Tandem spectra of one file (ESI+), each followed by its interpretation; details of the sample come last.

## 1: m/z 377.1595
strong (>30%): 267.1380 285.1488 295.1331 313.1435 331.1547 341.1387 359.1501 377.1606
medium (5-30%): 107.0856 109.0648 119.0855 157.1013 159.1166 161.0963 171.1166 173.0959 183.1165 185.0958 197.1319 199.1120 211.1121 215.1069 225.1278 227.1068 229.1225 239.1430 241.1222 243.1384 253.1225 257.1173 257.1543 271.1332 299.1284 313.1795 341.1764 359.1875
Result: The ion is C20H25O7+. Confidence 1.00. tR 319 s.
Peak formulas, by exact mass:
  107.0856 = C8H11+
  109.0648 = C7H9O+
  119.0855 = C9H11+
  157.1013 = C12H13+
  159.1166 = C12H15+
  161.0963 = C11H13O+
  171.1166 = C13H15+
  173.0959 = C12H13O+
  183.1165 = C14H15+
  185.0958 = C13H13O+
  197.1319 = C15H17+
  199.1120 = C14H15O+
  211.1121 = C15H15O+
  215.1069 = C14H15O2+
  225.1278 = C16H17O+
  227.1068 = C15H15O2+
  229.1225 = C15H17O2+
  239.1430 = C17H19O+
  241.1222 = C16H17O2+
  243.1384 = C16H19O2+
  253.1225 = C17H17O2+
  257.1173 = C16H17O3+
  257.1543 = C17H21O2+
  267.1380 = C18H19O2+
  271.1332 = C17H19O3+
  285.1488 = C18H21O3+ (C2H4O4 lost)
  295.1331 = C19H19O3+ (CH6O4 lost)
  299.1284 = C18H19O4+ (C2H6O3 lost)
  313.1435 = C19H21O4+ (CH2O2 + H2O lost)
  331.1547 = C19H23O5+ (CH2O2 lost)
  341.1387 = C20H21O5+ (2 H2O lost)
  377.1606 = C20H25O7+ precursor

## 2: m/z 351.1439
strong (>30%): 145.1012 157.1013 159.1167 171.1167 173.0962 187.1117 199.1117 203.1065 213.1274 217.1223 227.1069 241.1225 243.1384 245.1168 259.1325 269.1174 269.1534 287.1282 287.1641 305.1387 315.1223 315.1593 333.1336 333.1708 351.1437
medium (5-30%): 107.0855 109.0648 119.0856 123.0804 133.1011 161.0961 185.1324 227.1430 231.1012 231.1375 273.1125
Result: C18H23O7+; most likely C18H22O7 as [M+H]+. No structure assigned. Confidence 0.88. tR 322 s.
Peak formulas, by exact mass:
  107.0855 = C8H11+
  109.0648 = C7H9O+
  119.0856 = C9H11+
  123.0804 = C8H11O+
  157.1013 = C12H13+
  159.1167 = C12H15+
  161.0961 = C11H13O+
  171.1167 = C13H15+
  173.0962 = C12H13O+
  185.1324 = C14H17+
  187.1117 = C13H15O+
  199.1117 = C14H15O+
  203.1065 = C13H15O2+
  213.1274 = C15H17O+
  217.1223 = C14H17O2+
  227.1069 = C15H15O2+
  227.1430 = C16H19O+
  231.1012 = C14H15O3+
  231.1375 = C15H19O2+
  241.1225 = C16H17O2+
  243.1384 = C16H19O2+
  245.1168 = C15H17O3+
  259.1325 = C16H19O3+ (C2H4O4 lost)
  269.1174 = C17H17O3+ (CH6O4 lost)
  273.1125 = C16H17O4+ (C2H6O3 lost)
  287.1282 = C17H19O4+ (CH2O2 + H2O lost)
  305.1387 = C17H21O5+ (CH2O2 lost)
  315.1223 = C18H19O5+ (2 H2O lost)
  333.1336 = C18H21O6+ (H2O lost)
  351.1437 = C18H23O7+ precursor

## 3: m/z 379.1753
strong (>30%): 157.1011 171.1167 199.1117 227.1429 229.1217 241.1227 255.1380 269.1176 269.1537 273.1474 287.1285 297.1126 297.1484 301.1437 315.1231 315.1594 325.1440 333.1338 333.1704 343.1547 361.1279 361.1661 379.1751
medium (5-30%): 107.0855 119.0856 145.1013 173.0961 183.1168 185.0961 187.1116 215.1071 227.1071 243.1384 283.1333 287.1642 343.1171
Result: C20H27O7+; most likely C20H26O7 as [M+H]+. No structure assigned. Confidence 0.93. tR 324 s.
Peak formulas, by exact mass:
  107.0855 = C8H11+
  119.0856 = C9H11+
  157.1011 = C12H13+
  171.1167 = C13H15+
  173.0961 = C12H13O+
  183.1168 = C14H15+
  185.0961 = C13H13O+
  187.1116 = C13H15O+
  199.1117 = C14H15O+
  215.1071 = C14H15O2+
  227.1071 = C15H15O2+
  227.1429 = C16H19O+
  229.1217 = C15H17O2+
  241.1227 = C16H17O2+
  243.1384 = C16H19O2+
  255.1380 = C17H19O2+
  269.1176 = C17H17O3+
  269.1537 = C18H21O2+
  283.1333 = C18H19O3+ (C2H8O4 lost)
  287.1285 = C17H19O4+ (C3H8O3 lost)
  287.1642 = C18H23O3+ (C2H4O4 lost)
  297.1126 = C18H17O4+ (C2H10O3 lost)
  297.1484 = C19H21O3+ (CH6O4 lost)
  301.1437 = C18H21O4+ (C2H6O3 lost)
  315.1231 = C18H19O5+ (C2H8O2 lost)
  315.1594 = C19H23O4+ (CH2O2 + H2O lost)
  325.1440 = C20H21O4+ (3 H2O lost)
  333.1338 = C18H21O6+ (C2H6O lost)
  333.1704 = C19H25O5+ (CH2O2 lost)
  343.1547 = C20H23O5+ (2 H2O lost)
  379.1751 = C20H27O7+ precursor

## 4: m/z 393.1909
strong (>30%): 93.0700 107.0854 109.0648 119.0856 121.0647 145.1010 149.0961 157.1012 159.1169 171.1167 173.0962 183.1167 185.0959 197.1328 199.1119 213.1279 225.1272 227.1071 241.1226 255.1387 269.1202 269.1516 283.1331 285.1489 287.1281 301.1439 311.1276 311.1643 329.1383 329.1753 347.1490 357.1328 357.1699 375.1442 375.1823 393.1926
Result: C21H29O7+; most likely C21H28O7 as [M+H]+. No structure assigned. Confidence 0.89. tR 342 s.
Peak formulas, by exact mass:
  93.0700 = C7H9+
  107.0854 = C8H11+
  109.0648 = C7H9O+
  119.0856 = C9H11+
  121.0647 = C8H9O+
  149.0961 = C10H13O+
  157.1012 = C12H13+
  159.1169 = C12H15+
  171.1167 = C13H15+
  173.0962 = C12H13O+
  183.1167 = C14H15+
  185.0959 = C13H13O+
  197.1328 = C15H17+
  199.1119 = C14H15O+
  213.1279 = C15H17O+
  225.1272 = C16H17O+
  227.1071 = C15H15O2+
  241.1226 = C16H17O2+
  255.1387 = C17H19O2+
  283.1331 = C18H19O3+
  285.1489 = C18H21O3+
  287.1281 = C17H19O4+
  301.1439 = C18H21O4+ (C3H8O3 lost)
  311.1276 = C19H19O4+ (C2H10O3 lost)
  311.1643 = C20H23O3+ (CH6O4 lost)
  329.1383 = C19H21O5+ (C2H8O2 lost)
  329.1753 = C20H25O4+ (CH2O2 + H2O lost)
  347.1490 = C19H23O6+ (C2H6O lost)
  357.1699 = C21H25O5+ (2 H2O lost)
  393.1926 = C21H29O7+ precursor

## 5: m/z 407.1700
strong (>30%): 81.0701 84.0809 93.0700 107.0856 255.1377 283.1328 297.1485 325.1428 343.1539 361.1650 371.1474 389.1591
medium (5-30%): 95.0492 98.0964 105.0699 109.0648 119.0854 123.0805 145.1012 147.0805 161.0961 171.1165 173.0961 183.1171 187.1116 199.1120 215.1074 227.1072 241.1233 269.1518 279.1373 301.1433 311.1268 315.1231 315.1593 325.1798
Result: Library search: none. No formula scored well. Mass differences fit H2O to 389.1591, CH2O2 to 361.1650, CH2O2 + H2O to 343.1539, C6H12O6 to 227.1072. Fragments with one fitting formula: 171.1165 C13H15+, 123.0805 C8H11O+, 119.0854 C9H11+, 109.0648 C7H9O+, 107.0856 C8H11+, 105.0699 C8H9+, 98.0964 C6H12N+, 95.0492 C6H7O+, 93.0700 C7H9+, 84.0809 C5H10N+, 81.0701 C6H9+. Possible markers: 84.0809 (lysine or pipecolate immonium). tR 323 s.

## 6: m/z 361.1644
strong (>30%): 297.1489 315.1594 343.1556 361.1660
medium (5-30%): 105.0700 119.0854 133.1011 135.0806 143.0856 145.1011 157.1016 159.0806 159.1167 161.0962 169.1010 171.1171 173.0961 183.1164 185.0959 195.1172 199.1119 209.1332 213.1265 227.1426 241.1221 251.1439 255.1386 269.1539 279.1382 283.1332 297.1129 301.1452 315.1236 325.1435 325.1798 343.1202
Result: C20H25O6+; most likely C20H24O6 as [M+H]+. No structure assigned. Confidence 0.85. tR 341 s.
Peak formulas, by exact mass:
  105.0700 = C8H9+
  119.0854 = C9H11+
  135.0806 = C9H11O+
  143.0856 = C11H11+
  157.1016 = C12H13+
  159.0806 = C11H11O+
  159.1167 = C12H15+
  161.0962 = C11H13O+
  169.1010 = C13H13+
  171.1171 = C13H15+
  173.0961 = C12H13O+
  183.1164 = C14H15+
  185.0959 = C13H13O+
  195.1172 = C15H15+
  199.1119 = C14H15O+
  209.1332 = C16H17+
  213.1265 = C15H17O+
  227.1426 = C16H19O+
  241.1221 = C16H17O2+
  251.1439 = C18H19O+
  255.1386 = C17H19O2+
  269.1539 = C18H21O2+ (C2H4O4 lost)
  279.1382 = C19H19O2+ (CH6O4 lost)
  283.1332 = C18H19O3+ (C2H6O3 lost)
  297.1129 = C18H17O4+ (C2H8O2 lost)
  297.1489 = C19H21O3+ (CH2O2 + H2O lost)
  315.1236 = C18H19O5+ (C2H6O lost)
  315.1594 = C19H23O4+ (CH2O2 lost)
  325.1435 = C20H21O4+ (2 H2O lost)
  361.1660 = C20H25O6+ precursor

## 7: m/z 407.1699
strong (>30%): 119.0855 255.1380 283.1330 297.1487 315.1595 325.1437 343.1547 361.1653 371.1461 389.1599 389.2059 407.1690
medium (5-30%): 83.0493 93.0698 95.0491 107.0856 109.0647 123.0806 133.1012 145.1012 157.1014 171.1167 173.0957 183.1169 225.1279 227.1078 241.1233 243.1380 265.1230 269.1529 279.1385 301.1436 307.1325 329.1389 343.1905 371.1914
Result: C21H27O8+; most likely C21H26O8 as [M+H]+. No structure assigned. Confidence 0.83. tR 335 s.
Peak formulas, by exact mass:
  83.0493 = C5H7O+
  93.0698 = C7H9+
  95.0491 = C6H7O+
  107.0856 = C8H11+
  109.0647 = C7H9O+
  119.0855 = C9H11+
  123.0806 = C8H11O+
  157.1014 = C12H13+
  171.1167 = C13H15+
  173.0957 = C12H13O+
  183.1169 = C14H15+
  225.1279 = C16H17O+
  241.1233 = C16H17O2+
  243.1380 = C16H19O2+
  255.1380 = C17H19O2+
  265.1230 = C18H17O2+
  269.1529 = C18H21O2+
  279.1385 = C19H19O2+
  283.1330 = C18H19O3+
  297.1487 = C19H21O3+
  301.1436 = C18H21O4+
  307.1325 = C20H19O3+
  315.1595 = C19H23O4+ (C2H4O4 lost)
  325.1437 = C20H21O4+ (CH6O4 lost)
  329.1389 = C19H21O5+ (C2H6O3 lost)
  343.1547 = C20H23O5+ (CH2O2 + H2O lost)
  361.1653 = C20H25O6+ (CH2O2 lost)
  389.1599 = C21H25O7+ (H2O lost)
  407.1690 = C21H27O8+ precursor

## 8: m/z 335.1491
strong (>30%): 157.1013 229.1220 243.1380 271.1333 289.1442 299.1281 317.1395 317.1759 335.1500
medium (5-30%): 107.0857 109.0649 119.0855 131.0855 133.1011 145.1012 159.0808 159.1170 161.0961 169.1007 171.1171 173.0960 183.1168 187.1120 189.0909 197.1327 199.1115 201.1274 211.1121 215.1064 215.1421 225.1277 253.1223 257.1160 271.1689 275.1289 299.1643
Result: C18H23O6+; most likely C18H22O6 as [M+H]+. No structure assigned. Confidence 0.75. tR 321 s.
Peak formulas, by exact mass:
  107.0857 = C8H11+
  109.0649 = C7H9O+
  119.0855 = C9H11+
  131.0855 = C10H11+
  157.1013 = C12H13+
  159.0808 = C11H11O+
  159.1170 = C12H15+
  161.0961 = C11H13O+
  169.1007 = C13H13+
  171.1171 = C13H15+
  173.0960 = C12H13O+
  183.1168 = C14H15+
  187.1120 = C13H15O+
  189.0909 = C12H13O2+
  197.1327 = C15H17+
  199.1115 = C14H15O+
  201.1274 = C14H17O+
  211.1121 = C15H15O+
  215.1064 = C14H15O2+
  215.1421 = C15H19O+
  225.1277 = C16H17O+
  229.1220 = C15H17O2+
  243.1380 = C16H19O2+ (C2H4O4 lost)
  253.1223 = C17H17O2+ (CH6O4 lost)
  271.1333 = C17H19O3+ (CH2O2 + H2O lost)
  289.1442 = C17H21O4+ (CH2O2 lost)
  299.1281 = C18H19O4+ (2 H2O lost)
  335.1500 = C18H23O6+ precursor

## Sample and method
Source given for the study: environmental samples
Acquired on: Q Exactive
Preparation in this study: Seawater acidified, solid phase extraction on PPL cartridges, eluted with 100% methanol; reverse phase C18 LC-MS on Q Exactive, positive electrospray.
Setting: Surface
Material: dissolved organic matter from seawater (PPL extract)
Extract: solid phase extraction (PPL), methanol
Latitude and longitude as deposited: 18.50 N, 108.50 W
Method: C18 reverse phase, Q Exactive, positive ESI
Title: Lab ETNP 2017 and 2018
